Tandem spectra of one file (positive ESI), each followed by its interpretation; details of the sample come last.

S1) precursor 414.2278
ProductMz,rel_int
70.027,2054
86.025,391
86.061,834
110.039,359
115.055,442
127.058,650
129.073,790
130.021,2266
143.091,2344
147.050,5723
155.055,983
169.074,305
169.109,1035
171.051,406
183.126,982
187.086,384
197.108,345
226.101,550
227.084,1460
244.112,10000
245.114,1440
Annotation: Likely magnesium adduct ion: MgC18H36N3O4S+. Confidence 0.63. RT = 70 s

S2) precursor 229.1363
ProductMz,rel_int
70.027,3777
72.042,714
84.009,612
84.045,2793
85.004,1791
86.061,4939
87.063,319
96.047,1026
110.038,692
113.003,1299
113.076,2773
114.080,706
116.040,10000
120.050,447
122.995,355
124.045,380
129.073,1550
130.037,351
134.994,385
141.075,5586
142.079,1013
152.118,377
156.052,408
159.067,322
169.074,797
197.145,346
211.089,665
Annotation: By mass alone: 84.045 C4H6NO+. Commonly read as 84.045 (glutamate or glutamine fragment), though other structures fit. RT = 54 s

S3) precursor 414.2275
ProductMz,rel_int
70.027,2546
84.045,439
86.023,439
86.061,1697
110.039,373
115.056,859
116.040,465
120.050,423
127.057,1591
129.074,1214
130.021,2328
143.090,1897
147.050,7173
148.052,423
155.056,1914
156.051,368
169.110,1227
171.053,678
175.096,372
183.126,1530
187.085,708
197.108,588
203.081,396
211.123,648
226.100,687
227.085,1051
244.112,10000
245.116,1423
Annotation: Likely magnesium adduct ion: MgC18H36N3O4S+. Confidence 0.63. RT = 67 s

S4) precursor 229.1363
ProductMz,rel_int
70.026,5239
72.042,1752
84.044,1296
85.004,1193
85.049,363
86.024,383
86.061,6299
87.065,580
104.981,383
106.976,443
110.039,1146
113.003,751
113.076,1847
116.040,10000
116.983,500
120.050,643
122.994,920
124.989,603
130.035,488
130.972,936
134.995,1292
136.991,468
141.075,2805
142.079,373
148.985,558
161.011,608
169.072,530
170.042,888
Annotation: By mass alone: 84.044 C4H6NO+. RT = 64 s

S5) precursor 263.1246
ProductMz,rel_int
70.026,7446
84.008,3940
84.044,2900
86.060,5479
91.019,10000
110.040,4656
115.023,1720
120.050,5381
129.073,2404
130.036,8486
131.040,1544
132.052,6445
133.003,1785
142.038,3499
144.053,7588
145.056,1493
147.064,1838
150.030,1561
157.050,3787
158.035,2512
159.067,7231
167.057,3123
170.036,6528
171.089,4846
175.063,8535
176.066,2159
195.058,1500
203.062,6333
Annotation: By mass alone: 157.050 C8H5N4+, 86.060 C4H8NO+, 84.044 C4H6NO+, 84.008 C3H2NO2+. Commonly read as 84.044 (glutamate or glutamine fragment), though other structures fit. RT = 61 s

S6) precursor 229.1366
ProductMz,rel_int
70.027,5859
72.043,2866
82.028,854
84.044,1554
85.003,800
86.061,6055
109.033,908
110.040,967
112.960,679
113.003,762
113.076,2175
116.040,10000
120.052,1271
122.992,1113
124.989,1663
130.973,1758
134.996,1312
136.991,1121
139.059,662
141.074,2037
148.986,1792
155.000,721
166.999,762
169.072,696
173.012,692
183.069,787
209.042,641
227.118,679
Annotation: By mass alone: 84.044 C4H6NO+. Commonly read as 84.044 (glutamate or glutamine fragment), though other structures fit. RT = 68 s

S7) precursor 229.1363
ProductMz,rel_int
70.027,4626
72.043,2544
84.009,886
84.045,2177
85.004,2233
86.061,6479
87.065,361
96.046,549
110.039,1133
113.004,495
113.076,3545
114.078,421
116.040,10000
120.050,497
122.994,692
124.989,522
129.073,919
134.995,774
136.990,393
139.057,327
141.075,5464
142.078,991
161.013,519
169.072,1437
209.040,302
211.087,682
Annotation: By mass alone: 84.045 C4H6NO+. Commonly read as 84.045 (glutamate or glutamine fragment), though other structures fit. RT = 57 s

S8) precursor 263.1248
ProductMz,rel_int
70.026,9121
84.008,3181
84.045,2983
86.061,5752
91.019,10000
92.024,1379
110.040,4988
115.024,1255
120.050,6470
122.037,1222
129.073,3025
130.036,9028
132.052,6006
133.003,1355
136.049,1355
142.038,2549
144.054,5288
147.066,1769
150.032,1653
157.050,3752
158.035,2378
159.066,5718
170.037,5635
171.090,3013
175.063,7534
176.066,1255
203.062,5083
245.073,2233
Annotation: By mass alone: 159.066 C8H7N4+, 147.066 C7H7N4+, 84.008 C3H2NO2+. RT = 63 s

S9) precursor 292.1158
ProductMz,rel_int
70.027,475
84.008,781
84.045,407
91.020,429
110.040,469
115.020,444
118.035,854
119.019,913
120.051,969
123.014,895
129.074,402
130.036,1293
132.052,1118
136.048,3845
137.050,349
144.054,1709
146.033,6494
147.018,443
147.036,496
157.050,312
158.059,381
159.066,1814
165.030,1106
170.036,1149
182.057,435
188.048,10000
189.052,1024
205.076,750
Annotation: By mass alone: 159.066 C8H7N4+, 84.008 C3H2NO2+. RT = 67 s

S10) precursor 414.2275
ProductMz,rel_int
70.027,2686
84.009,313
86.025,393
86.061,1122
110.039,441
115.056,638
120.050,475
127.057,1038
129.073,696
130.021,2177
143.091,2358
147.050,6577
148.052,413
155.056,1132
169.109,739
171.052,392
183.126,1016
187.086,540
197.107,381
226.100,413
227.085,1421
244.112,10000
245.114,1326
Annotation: Likely magnesium adduct ion: MgC18H36N3O4S+. Confidence 0.63. RT = 72 s

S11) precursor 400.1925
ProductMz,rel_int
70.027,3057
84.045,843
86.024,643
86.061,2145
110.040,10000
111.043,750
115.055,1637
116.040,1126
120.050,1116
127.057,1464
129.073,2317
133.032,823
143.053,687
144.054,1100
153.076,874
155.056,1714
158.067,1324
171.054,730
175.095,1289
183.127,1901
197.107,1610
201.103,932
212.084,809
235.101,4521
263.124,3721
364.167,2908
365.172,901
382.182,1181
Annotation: Losses from the precursor: H2O to 382.182. By mass alone: 153.076 C5H13O5+, 86.061 C4H8NO+, 84.045 C4H6NO+. RT = 65 s

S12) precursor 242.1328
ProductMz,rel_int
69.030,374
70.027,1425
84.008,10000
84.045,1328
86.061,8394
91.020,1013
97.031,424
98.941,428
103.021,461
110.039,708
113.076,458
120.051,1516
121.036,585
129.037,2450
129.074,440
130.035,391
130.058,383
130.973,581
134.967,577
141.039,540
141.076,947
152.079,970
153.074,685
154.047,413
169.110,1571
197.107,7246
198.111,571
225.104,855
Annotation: By mass alone: 84.045 C4H6NO+. RT = 67 s

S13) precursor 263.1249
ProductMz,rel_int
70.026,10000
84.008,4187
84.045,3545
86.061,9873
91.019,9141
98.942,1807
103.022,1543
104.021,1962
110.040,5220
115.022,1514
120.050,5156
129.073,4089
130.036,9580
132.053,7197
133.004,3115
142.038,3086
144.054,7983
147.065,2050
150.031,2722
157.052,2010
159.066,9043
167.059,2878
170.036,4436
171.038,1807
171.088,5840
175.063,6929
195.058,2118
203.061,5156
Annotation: By mass alone: 159.066 C8H7N4+, 147.065 C6H11O4+, 86.061 C4H8NO+, 84.045 C4H6NO+, 84.008 C3H2NO2+. Commonly read as 84.045 (glutamate or glutamine fragment), though other structures fit. RT = 59 s

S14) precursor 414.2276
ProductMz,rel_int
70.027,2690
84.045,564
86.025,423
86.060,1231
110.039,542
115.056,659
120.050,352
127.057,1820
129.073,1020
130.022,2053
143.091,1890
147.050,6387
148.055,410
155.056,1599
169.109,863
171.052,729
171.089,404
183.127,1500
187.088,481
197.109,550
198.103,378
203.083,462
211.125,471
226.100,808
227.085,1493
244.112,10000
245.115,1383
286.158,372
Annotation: Likely magnesium adduct ion: MgC18H36N3O4S+. Confidence 0.63. RT = 66 s

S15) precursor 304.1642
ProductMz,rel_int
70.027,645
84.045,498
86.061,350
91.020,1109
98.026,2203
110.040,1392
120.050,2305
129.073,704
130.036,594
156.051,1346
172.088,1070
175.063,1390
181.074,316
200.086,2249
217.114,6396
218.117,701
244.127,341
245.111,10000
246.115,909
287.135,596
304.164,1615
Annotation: Likely magnesium adduct ion: MgC14H29O3Cl+. This scan alone may not settle the call. Confidence 0.84. RT = 55 s

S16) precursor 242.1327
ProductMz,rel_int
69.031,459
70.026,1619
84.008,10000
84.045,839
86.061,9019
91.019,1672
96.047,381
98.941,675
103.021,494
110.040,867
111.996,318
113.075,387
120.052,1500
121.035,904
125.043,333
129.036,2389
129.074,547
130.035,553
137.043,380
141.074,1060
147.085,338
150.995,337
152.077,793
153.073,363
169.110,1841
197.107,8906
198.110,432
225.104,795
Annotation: By mass alone: 84.045 C4H6NO+. RT = 70 s

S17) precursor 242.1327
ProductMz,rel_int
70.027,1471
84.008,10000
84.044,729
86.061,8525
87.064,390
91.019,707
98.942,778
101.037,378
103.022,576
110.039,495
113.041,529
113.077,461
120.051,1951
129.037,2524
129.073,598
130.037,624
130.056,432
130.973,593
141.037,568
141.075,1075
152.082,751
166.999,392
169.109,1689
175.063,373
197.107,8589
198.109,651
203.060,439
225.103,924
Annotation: By mass alone: 152.082 C7H10N3O+, 84.044 C4H6NO+. RT = 65 s

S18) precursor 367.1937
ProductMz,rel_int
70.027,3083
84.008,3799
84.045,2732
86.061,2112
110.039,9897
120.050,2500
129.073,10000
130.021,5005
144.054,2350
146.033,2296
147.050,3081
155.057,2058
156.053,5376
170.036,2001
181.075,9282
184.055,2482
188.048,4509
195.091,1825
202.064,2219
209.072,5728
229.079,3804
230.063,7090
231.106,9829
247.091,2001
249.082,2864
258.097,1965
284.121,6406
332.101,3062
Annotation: By mass alone: 84.045 C4H6NO+, 84.008 C3H2NO2+. Commonly read as 84.045 (glutamate or glutamine fragment), though other structures fit. RT = 58 s

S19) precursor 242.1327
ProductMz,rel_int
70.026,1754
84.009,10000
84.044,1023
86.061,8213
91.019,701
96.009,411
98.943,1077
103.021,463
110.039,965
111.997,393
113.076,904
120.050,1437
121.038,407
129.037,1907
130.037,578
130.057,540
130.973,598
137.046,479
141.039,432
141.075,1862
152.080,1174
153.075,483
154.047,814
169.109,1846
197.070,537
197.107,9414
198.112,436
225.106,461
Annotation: By mass alone: 84.044 C4H6NO+. RT = 64 s

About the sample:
Species named by the depositors: Skin microbe isolates
Instrument: impact HD
Preparation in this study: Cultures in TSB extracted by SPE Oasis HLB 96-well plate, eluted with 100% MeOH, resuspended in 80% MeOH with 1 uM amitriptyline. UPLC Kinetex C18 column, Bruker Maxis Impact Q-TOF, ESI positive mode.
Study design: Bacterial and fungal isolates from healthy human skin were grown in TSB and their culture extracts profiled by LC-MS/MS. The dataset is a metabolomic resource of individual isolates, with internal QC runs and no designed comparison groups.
Material: culture extract of skin isolate
Medium: TSB
Setting: human skin isolate
Extract: SPE HLB, 100% MeOH elution
Dataset: Human Skin Microbiome Isolates
Repository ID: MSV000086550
